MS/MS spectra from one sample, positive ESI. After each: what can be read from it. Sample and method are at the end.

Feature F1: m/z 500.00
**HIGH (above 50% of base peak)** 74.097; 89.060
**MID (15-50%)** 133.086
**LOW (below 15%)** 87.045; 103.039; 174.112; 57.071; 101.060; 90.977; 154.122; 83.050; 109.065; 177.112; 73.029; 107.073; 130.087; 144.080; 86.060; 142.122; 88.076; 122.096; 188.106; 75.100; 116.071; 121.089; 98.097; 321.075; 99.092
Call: Fragments with one fitting formula: 133.086 C6H13O3+, 130.087 C6H12NO2+, 109.065 C7H9O+, 103.039 C4H7O3+, 101.060 C5H9O2+, 89.060 C4H9O2+, 87.045 C4H7O2+, 83.050 C5H7O+, 74.097 C4H12N+, 73.029 C3H5O2+. Commonly read as 133.086 (polyethylene glycol unit), 89.060 (polyethylene glycol unit), though other structures fit. tR 310 s.

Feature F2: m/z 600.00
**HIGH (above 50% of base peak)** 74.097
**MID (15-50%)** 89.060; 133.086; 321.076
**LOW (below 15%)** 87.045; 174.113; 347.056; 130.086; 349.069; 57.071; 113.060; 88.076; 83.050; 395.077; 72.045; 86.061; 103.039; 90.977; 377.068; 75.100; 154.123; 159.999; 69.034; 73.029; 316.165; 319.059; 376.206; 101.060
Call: Fragments with one fitting formula: 174.113 C8H16NO3+, 154.123 C9H16NO+, 133.086 C6H13O3+, 130.086 C6H12NO2+, 113.060 C6H9O2+, 103.039 C4H7O3+, 89.060 C4H9O2+, 88.076 C4H10NO+, 87.045 C4H7O2+, 86.061 C4H8NO+, 83.050 C5H7O+, 74.097 C4H12N+. Commonly read as 133.086 (polyethylene glycol unit), 89.060 (polyethylene glycol unit), though other structures fit. tR 310 s.

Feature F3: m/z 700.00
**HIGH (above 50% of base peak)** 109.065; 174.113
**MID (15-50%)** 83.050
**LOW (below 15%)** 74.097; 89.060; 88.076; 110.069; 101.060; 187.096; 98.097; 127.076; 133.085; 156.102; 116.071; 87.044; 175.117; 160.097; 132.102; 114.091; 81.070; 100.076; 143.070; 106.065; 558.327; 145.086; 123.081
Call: Fragments with one fitting formula: 174.113 C8H16NO3+, 156.102 C8H14NO2+, 127.076 C7H11O2+, 116.071 C5H10NO2+, 109.065 C7H9O+, 101.060 C5H9O2+, 98.097 C6H12N+, 89.060 C4H9O2+, 88.076 C4H10NO+, 87.044 C4H7O2+, 83.050 C5H7O+. tR 310 s.

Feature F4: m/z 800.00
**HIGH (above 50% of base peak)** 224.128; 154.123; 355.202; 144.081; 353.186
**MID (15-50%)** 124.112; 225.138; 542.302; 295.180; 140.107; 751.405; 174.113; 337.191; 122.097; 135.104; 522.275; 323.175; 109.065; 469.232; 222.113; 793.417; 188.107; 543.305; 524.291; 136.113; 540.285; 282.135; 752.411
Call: Fragments with one fitting formula: 174.113 C8H16NO3+, 154.123 C9H16NO+, 144.081 C10H10N+, 140.107 C8H14NO+, 136.113 C9H14N+, 124.112 C8H14N+, 122.097 C8H12N+, 109.065 C7H9O+. tR 310 s.

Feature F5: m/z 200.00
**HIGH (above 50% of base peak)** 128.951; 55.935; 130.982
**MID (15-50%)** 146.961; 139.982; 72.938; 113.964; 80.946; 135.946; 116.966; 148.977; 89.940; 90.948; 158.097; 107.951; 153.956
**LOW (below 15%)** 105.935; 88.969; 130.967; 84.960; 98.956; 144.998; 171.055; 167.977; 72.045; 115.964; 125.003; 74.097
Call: Reads as inorganic or metal-containing ion. (p = 0.80). tR 309 s.

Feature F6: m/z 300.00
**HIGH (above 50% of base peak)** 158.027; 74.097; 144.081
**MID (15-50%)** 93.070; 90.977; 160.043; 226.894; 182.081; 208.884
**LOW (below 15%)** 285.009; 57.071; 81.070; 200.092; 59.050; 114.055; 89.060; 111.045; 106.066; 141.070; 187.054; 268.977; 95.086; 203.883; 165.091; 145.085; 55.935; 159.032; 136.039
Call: Fragments with one fitting formula: 95.086 C7H11+, 93.070 C7H9+, 89.060 C4H9O2+, 81.070 C6H9+, 74.097 C4H12N+. tR 309 s.

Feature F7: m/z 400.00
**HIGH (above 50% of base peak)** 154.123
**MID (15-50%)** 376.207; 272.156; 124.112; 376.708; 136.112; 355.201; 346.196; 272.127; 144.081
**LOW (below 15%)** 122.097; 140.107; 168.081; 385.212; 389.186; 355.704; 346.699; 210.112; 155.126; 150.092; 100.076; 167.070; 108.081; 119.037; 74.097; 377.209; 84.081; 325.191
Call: Fragments with one fitting formula: 154.123 C9H16NO+, 150.092 C9H12NO+, 144.081 C10H10N+, 140.107 C8H14NO+, 136.112 C9H14N+, 124.112 C8H14N+, 122.097 C8H12N+, 108.081 C7H10N+, 100.076 C5H10NO+, 84.081 C5H10N+, 74.097 C4H12N+. tR 310 s.

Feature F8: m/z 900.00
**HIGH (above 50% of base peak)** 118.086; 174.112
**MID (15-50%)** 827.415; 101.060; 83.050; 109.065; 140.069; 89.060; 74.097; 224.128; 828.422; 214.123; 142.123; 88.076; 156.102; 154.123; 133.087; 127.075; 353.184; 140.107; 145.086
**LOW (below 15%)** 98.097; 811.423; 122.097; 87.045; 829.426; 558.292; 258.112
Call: Fragments with one fitting formula: 174.112 C8H16NO3+, 156.102 C8H14NO2+, 154.123 C9H16NO+, 145.086 C7H13O3+, 142.123 C8H16NO+, 140.107 C8H14NO+, 133.087 C6H13O3+, 127.075 C7H11O2+, 122.097 C8H12N+, 118.086 C5H12NO2+, 109.065 C7H9O+, 101.060 C5H9O2+, 98.097 C6H12N+, 88.076 C4H10NO+, 87.045 C4H7O2+, 83.050 C5H7O+, 74.097 C4H12N+. Commonly read as 133.087 (polyethylene glycol unit), though other structures fit. tR 308 s.

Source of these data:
Mass spectrometer: Q Exactive HF
Preparation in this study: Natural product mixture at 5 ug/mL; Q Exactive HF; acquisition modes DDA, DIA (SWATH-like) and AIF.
Method: data-independent acquisition (DIA/SWATH), Q Exactive HF
Run type: standard
Material: mixture of natural product standards
Dose: 5 ug/mL
Study: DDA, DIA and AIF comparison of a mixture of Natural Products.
